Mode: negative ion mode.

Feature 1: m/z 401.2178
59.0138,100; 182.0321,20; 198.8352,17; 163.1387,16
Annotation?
Ion formula probably C20H33O8-. Estimated probability 0.89. The spectrum may be mixed. RT = 969 s Collision energy 30.

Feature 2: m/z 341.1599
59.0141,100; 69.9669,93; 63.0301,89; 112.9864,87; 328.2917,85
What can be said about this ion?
Ion formula probably C17H25O7-. This scan alone may not settle the call. Some main peaks are unassigned, so the spectrum may be mixed. The spectrum may be mixed. RT = 969 s Collision energy 30.

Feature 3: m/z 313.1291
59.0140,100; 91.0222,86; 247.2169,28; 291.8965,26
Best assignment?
Composition C15H21O7-; not identified further. This ion alone may not settle the call. The spectrum may be mixed. RT = 969 s Collision energy 30.

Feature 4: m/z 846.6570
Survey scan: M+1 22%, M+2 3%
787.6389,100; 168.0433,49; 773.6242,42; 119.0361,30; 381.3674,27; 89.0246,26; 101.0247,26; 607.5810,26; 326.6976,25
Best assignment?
Ion formula probably C47H90NO11-. The selected precursor is its M+2 isotope peak. RT = 970 s Collision energy 30.

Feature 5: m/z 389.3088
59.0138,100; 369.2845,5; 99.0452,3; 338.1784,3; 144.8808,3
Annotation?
Candidate ion formulas, none certain: C22H45O3S- 0.27. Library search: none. The spectrum may be mixed. RT = 970 s Collision energy 30.

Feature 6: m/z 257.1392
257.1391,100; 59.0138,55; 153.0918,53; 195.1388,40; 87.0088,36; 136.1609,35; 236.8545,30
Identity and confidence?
Ion formula probably C13H21O5-. Estimated probability 0.81. The spectrum may be mixed. RT = 970 s Collision energy 30.

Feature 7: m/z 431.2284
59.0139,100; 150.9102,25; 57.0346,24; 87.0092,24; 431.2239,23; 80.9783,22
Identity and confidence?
Ion formula probably C21H35O9-. Estimated probability 0.86. The spectrum may be mixed. RT = 970 s Collision energy 30.

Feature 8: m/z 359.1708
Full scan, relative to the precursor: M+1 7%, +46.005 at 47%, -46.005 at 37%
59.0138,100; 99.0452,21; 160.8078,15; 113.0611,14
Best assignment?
Ion formula probably C17H27O8-. Estimated probability 0.80. RT = 970 s Collision energy 30.

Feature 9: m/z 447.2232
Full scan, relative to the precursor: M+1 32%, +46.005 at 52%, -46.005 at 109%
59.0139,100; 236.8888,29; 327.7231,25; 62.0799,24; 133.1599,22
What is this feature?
Ion formula probably C21H35O10-. This scan alone may not settle the call. Estimated probability 0.87. RT = 970 s Collision energy 30.

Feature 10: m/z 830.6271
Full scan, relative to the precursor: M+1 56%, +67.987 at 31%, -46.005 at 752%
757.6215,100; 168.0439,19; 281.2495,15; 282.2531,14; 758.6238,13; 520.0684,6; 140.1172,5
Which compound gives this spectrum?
Ion formula probably C46H89NO9P-. This scan alone may not settle the call. RT = 970 s Collision energy 30.

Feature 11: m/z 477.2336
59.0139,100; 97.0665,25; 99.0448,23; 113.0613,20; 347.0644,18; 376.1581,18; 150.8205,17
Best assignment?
Ion formula probably C22H37O11-. Estimated probability 0.62. The spectrum may be mixed. RT = 971 s Collision energy 30.

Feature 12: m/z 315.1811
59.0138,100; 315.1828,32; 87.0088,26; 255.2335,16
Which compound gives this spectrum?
Ion formula probably C16H27O6-. Estimated probability 0.66. The spectrum may be mixed. RT = 971 s Collision energy 30.

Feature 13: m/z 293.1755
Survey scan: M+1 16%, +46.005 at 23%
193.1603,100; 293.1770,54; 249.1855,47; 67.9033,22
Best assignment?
Losses from the precursor: CO2 to 249.1855. C17H25O4-; most likely C17H26O4 as [M-H]-. No structure assigned. Estimated probability 0.75. RT = 971 s Collision energy 30.

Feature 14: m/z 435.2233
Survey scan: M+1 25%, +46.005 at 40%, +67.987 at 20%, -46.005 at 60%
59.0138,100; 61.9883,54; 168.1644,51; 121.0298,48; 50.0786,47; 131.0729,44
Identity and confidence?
Composition C20H35O10-; not identified further. This scan alone may not settle the call. Some main peaks are unassigned, so the spectrum may be mixed. RT = 971 s Collision energy 30.

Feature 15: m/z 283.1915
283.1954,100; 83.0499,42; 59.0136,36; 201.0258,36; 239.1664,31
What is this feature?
Ion formula probably C16H27O4-. Estimated probability 0.82. The spectrum may be mixed. RT = 971 s Collision energy 30.

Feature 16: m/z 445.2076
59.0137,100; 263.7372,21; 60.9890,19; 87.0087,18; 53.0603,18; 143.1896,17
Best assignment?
Ion formula probably C21H33O10-. This scan alone may not settle the call. Estimated probability 0.79. The spectrum may be mixed. RT = 971 s Collision energy 30.

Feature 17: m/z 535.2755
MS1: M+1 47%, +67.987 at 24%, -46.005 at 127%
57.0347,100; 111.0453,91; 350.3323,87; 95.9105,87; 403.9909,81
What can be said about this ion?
Ion formula probably C25H43O12-. This ion alone may not settle the call. Some main peaks are unassigned, so the spectrum may be mixed. RT = 971 s Collision energy 30.

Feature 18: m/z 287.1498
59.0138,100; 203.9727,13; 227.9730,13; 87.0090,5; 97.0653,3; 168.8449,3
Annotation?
Ion formula probably C14H23O6-. Estimated probability 0.57. The spectrum may be mixed. RT = 971 s Collision energy 30.

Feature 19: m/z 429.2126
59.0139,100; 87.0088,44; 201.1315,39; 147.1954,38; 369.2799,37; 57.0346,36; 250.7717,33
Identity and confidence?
Ion formula probably C21H33O9-. This scan alone may not settle the call. Estimated probability 0.84. The spectrum may be mixed. RT = 971 s Collision energy 30.

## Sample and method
Source: Caenorhabditis elegans
Acquired on: Thermo Orbitrap ID-X Tribrid
Time: day 1 adult
Method: negative mode lipidomics, C18
Material: whole worms (day 1 adults)
Medium: NGM plates with OP50, 51 mM NaCl
Genotype: osm-8(dr170) mutant
This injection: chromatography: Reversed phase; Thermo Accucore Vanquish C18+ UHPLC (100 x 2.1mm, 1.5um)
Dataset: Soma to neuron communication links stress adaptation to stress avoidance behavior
